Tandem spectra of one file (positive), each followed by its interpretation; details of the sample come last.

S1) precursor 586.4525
Large (over 33%): m/z 89.060 [C4H9O2+],133.086 [C6H13O3+]
Medium (8 to 33%): m/z 57.070 [C4H9+],71.086 [C5H11+],85.101 [C6H13+],177.112 [C8H17O4+]
Small (up to 8%): m/z 59.050,73.065,87.044,97.101,99.117,107.070,117.091 [C6H13O2+],155.179,199.206,243.232 [C15H31O2+],569.430,573.716
Call: Tentatively CCCCCCCCCCCOCCOCCOCCOCCOCCOCCOCCOCCOCCO or a related isomer (C29H60O10, [M+NH4]+). Class: Organooxygen compounds. (p = 0.61). Eluted at 394 s.
Possible structures for C29H60O10 [M+NH4]+ (probability): 0.61 CCCCCCCCCCCOCCOCCOCCOCCOCCOCCOCCOCCOCCO; 0.39 something else

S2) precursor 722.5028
Large (over 33%): m/z 71.086 [C5H11+],89.060 [C4H9O2+],133.086 [C6H13O3+]
Medium (8 to 33%): m/z 57.070 [C4H9+],85.101 [C6H13+],87.044 [C4H7O2+],177.112 [C8H17O4+],247.207,291.232 [C19H31O2+]
Small (up to 8%): m/z 110.127,121.064 [C8H9O+],128.117,180.923,191.107 [C12H15O2+],192.084
Call: Tentatively CCCCCCCCCc1ccc(OCCOCCOCCOCCOCCOCCOCCOCCOCCOCCOCCO)cc1 or a related isomer (C37H68O12, [M+NH4]+). Class: Phenol ethers. (p = 0.52). Eluted at 400 s.
Possible structures for C37H68O12 [M+NH4]+ (probability): 0.37 CCCCCCCCCc1ccc(OCCOCCOCCOCCOCCOCCOCCOCCOCCOCCOCCO)cc1; 0.11 CCCCCCC(C)(C)c1ccc(OCCOCCOCCOCCOCCOCCOCCOCCOCCOCCOCCO)cc1; 0.06 CCC(C)CCC(CC)c1ccc(OCCOCCOCCOCCOCCOCCOCCOCCOCCOCCOCCO)cc1; 0.46 something else

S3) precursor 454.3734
Large (over 33%): m/z 89.060 [C4H9O2+],133.086 [C6H13O3+]
Medium (8 to 33%): m/z 57.070 [C4H9+],71.086 [C5H11+],85.101 [C6H13+],177.112 [C8H17O4+],283.175 [C12H27O7+ (loss of C11H25N)],437.347 [C23H49O7+ (loss of NH3)]
Small (up to 8%): m/z 73.065 [C4H9O+],99.117,243.232 [C15H31O2+]
Call: Tentatively CCCCCCCCCCCOCCOCCOCCOCCOCCOCCO or a related isomer (C23H48O7, [M+NH4]+). Class: Organooxygen compounds. (p = 0.67). Eluted at 396 s.
Possible structures for C23H48O7 [M+NH4]+ (probability): 0.67 CCCCCCCCCCCOCCOCCOCCOCCOCCOCCO; 0.33 something else

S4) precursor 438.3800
Large (over 33%): m/z 89.060,133.086,239.148 [C10H23O6+ (loss of C13H29N)]
Medium (8 to 33%): m/z 57.070 [C4H9+]
Small (up to 8%): m/z 69.000,71.086 [C5H11+],82.007,85.101 [C6H13+],177.113
Call: C23H52NO6+; most likely C23H48O6 as [M+NH4]+. No structure assigned. Class: Organooxygen compounds. (p = 0.89). Eluted at 434 s.
Possible structures for C23H48O6 [M+NH4]+ (probability): 0.13 2-[2-[2-[2-(2-tridecoxyethoxy)ethoxy]ethoxy]ethoxy]ethanol, CCCCCCCCCCCCCOCCOCCOCCOCCOCCO; 0.08 CCCCCCCCCCCC(C)OCCOCCOCCOCCOCCO (in silico); 0.03 CCCCCCCC(CCCCC)OCCOCCOCCOCCOCCO; 0.76 something else

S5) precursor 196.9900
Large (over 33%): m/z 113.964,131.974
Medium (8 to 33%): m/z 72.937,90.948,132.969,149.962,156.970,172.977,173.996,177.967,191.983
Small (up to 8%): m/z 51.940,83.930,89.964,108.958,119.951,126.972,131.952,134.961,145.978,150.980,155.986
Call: Likely inorganic or metal-containing ion. (p = 0.80). Eluted at 742 s.

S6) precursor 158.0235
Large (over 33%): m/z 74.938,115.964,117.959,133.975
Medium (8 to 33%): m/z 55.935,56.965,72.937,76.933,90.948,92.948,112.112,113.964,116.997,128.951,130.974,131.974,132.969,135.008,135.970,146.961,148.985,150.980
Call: Likely inorganic or metal-containing ion. (p = 0.80). Eluted at 719 s.

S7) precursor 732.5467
Large (over 33%): m/z 89.060 [C4H9O2+],133.086 [C6H13O3+]
Medium (8 to 33%): m/z 57.070 [C4H9+],73.065 [C4H9O+],85.101 [C6H13+],117.091 [C6H13O2+],177.112 [C8H17O4+],645.763
Small (up to 8%): m/z 69.002,71.086 [C5H11+],84.051,107.946,146.928,622.093
Call: Tentatively CCCCCCCCCCCCOCCOCCOCCOCCOCCOCCOCCOCCOCCOCCOCCOCCO or a related isomer (C36H74O13, [M+NH4]+). (p = 0.54). Eluted at 413 s.
Possible structures for C36H74O13 [M+NH4]+ (probability): 0.54 CCCCCCCCCCCCOCCOCCOCCOCCOCCOCCOCCOCCOCCOCCOCCOCCO; 0.46 something else

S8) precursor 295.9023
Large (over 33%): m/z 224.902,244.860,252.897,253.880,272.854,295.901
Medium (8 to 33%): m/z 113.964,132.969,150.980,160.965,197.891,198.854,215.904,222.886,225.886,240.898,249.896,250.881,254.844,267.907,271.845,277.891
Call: Likely inorganic or metal-containing ion. (p = 0.80). Eluted at 733 s.

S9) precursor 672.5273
Large (over 33%): m/z 89.060 [C4H9O2+],133.086 [C6H13O3+]
Medium (8 to 33%): m/z 57.070 [C4H9+],71.086 [C5H11+],87.044 [C4H7O2+],177.113 [C8H17O4+]
Small (up to 8%): m/z 51.022,85.101 [C6H13+],117.091 [C6H13O2+],535.854
Call: Tentatively CCCCCCCCCCCCCCOCCOCCOCCOCCOCCOCCOCCOCCOCCOCCO or a related isomer (C34H70O11, [M+NH4]+). Class: Organooxygen compounds. (p = 0.59). Eluted at 457 s.
Possible structures for C34H70O11 [M+NH4]+ (probability): 0.59 CCCCCCCCCCCCCCOCCOCCOCCOCCOCCOCCOCCOCCOCCOCCO; 0.41 something else

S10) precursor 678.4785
Large (over 33%): m/z 71.086 [C5H11+],89.060 [C4H9O2+],133.086 [C6H13O3+]
Medium (8 to 33%): m/z 57.070 [C4H9+],85.101 [C6H13+],87.044 [C4H7O2+],131.070 [C6H11O3+],165.090 [C10H13O2+],177.112 [C8H17O4+],247.205 [C17H27O+],291.230
Small (up to 8%): m/z 56.919,64.978,71.057,109.121,121.064 [C8H9O+],339.729,465.937
Call: Tentatively CC(C)CCCCCCc1ccc(OCCOCCOCCOCCOCCOCCOCCOCCOCCOCCO)cc1 or a related isomer (C35H64O11, [M+NH4]+). Class: Phenol ethers. (p = 0.52). Eluted at 401 s.
Possible structures for C35H64O11 [M+NH4]+ (probability): 0.29 CCCCCCCCCc1ccc(OCCOCCOCCOCCOCCOCCOCCOCCOCCOCCO)cc1; 0.14 CCCCCCC(C)(C)c1ccc(OCCOCCOCCOCCOCCOCCOCCOCCOCCOCCO)cc1; 0.06 CC(C)C(C)CC(C)(C)c1ccc(OCCOCCOCCOCCOCCOCCOCCOCCOCCOCCO)cc1; 0.03 CC(C)CCCCCCc1ccc(OCCOCCOCCOCCOCCOCCOCCOCCOCCOCCO)cc1; 0.48 something else

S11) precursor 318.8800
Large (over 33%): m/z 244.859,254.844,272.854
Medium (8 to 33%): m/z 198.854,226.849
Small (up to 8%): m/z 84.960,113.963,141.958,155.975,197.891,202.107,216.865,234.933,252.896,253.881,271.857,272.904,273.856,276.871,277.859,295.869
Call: Likely inorganic or metal-containing ion. (p = 0.80). Eluted at 717 s.

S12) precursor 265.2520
Large (over 33%): m/z 69.070 [C5H9+ (loss of C13H24O)],81.070 [C6H9+ (loss of C12H24O)],83.086 [C6H11+ (loss of C12H22O)],95.086 [C7H11+ (loss of C11H22O)],97.101 [C7H13+ (loss of C11H20O)],130.050,135.117 [C10H15+ (loss of C8H18O)],247.243 [C18H31+ (loss of H2O)],265.253 [precursor]
Medium (8 to 33%): m/z 55.055 [C4H7+],57.070 [C4H9+],67.055 [C5H7+ (loss of C13H26O)],71.086 [C5H11+ (loss of C13H22O)],84.045,107.085 [C8H11+ (loss of C10H22O)],109.101 [C8H13+ (loss of C10H20O)],111.117 [C8H15+ (loss of C10H18O)],121.101 [C9H13+ (loss of C9H20O)],123.116 [C9H15+ (loss of C9H18O)],149.132 [C11H17+ (loss of C7H16O)]
Small (up to 8%): m/z 93.070 [C7H9+ (loss of C11H24O)],151.148 [C11H19+ (loss of C7H14O)]
Call: The ion is C18H33O+. Class: Fatty Acyls. (p = 1.00). Eluted at 461 s.

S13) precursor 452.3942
Large (over 33%): m/z 89.060,133.086
Medium (8 to 33%): m/z 57.070 [C4H9+],71.086 [C5H11+],85.101 [C6H13+],177.112,239.148 [C10H23O6+],435.368 [C24H51O6+ (loss of NH3)]
Small (up to 8%): m/z 80.948,211.987,224.039,249.818,253.251,258.092,285.277,341.037,443.502
Call: Tentatively CCCCCCCCCCCCCCOCCOCCOCCOCCOCCO or a related isomer (C24H50O6, [M+NH4]+). (p = 0.53). Eluted at 464 s.
Possible structures for C24H50O6 [M+NH4]+ (probability): 0.53 CCCCCCCCCCCCCCOCCOCCOCCOCCOCCO; 0.47 something else

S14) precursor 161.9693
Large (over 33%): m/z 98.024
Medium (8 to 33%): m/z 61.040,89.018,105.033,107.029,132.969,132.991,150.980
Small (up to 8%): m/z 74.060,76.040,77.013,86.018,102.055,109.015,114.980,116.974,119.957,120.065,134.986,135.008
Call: Unassigned. Eluted at 434 s.

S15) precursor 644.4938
Large (over 33%): m/z 71.086 [C5H11+],89.060 [C4H9O2+],133.086 [C6H13O3+]
Medium (8 to 33%): m/z 57.070 [C4H9+],85.101 [C6H13+],177.111 [C8H17O4+]
Small (up to 8%): m/z 73.065 [C4H9O+],73.977,78.063,87.044 [C4H7O2+],117.091 [C6H13O2+],249.234
Call: Tentatively CCCCCCCCCCCCOCCOCCOCCOCCOCCOCCOCCOCCOCCOCCO or a related isomer (C32H66O11, [M+NH4]+). (p = 0.53). Eluted at 415 s.
Possible structures for C32H66O11 [M+NH4]+ (probability): 0.53 CCCCCCCCCCCCOCCOCCOCCOCCOCCOCCOCCOCCOCCOCCO; 0.47 something else

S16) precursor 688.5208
Large (over 33%): m/z 89.060 [C4H9O2+],133.086 [C6H13O3+]
Medium (8 to 33%): m/z 57.070 [C4H9+],71.086 [C5H11+],87.044 [C4H7O2+],117.091 [C6H13O2+]
Small (up to 8%): m/z 65.926,73.065 [C4H9O+],85.101 [C6H13+],177.112 [C8H17O4+],194.827
Call: Tentatively CCCCCCCCCCCCOCCOCCOCCOCCOCCOCCOCCOCCOCCOCCOCCO or a related isomer (C34H70O12, [M+NH4]+). Class: Organooxygen compounds. (p = 0.57). Eluted at 414 s.
Possible structures for C34H70O12 [M+NH4]+ (probability): 0.57 CCCCCCCCCCCCOCCOCCOCCOCCOCCOCCOCCOCCOCCOCCOCCO; 0.43 something else

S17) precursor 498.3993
Large (over 33%): m/z 89.060 [C4H9O2+],133.086 [C6H13O3+]
Medium (8 to 33%): m/z 57.070 [C4H9+],71.086 [C5H11+],85.101 [C6H13+]
Small (up to 8%): m/z 56.924,68.947,69.037,73.065 [C4H9O+],117.091,267.922,327.201 [C14H31O8+ (loss of C11H25N)]
Call: Tentatively CCCCCCCCCCCOCCOCCOCCOCCOCCOCCOCCO or a related isomer (C25H52O8, [M+NH4]+). Class: Organooxygen compounds. (p = 0.69). Eluted at 396 s.
Possible structures for C25H52O8 [M+NH4]+ (probability): 0.69 CCCCCCCCCCCOCCOCCOCCOCCOCCOCCOCCO; 0.31 something else

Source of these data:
Species: Homo sapiens
Acquired on: Q Exactive
Study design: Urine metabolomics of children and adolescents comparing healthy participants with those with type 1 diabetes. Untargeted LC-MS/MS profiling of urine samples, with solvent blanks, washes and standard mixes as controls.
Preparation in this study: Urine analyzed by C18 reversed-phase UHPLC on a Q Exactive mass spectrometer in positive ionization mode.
Sample metadata: clinical group: healthy; method: C18 RP-UHPLC positive mode, Q Exactive; material: urine
Data set: SEED Grants - - Urine
Keywords: GNPS, Urine, SEED Grants, Metabolomics
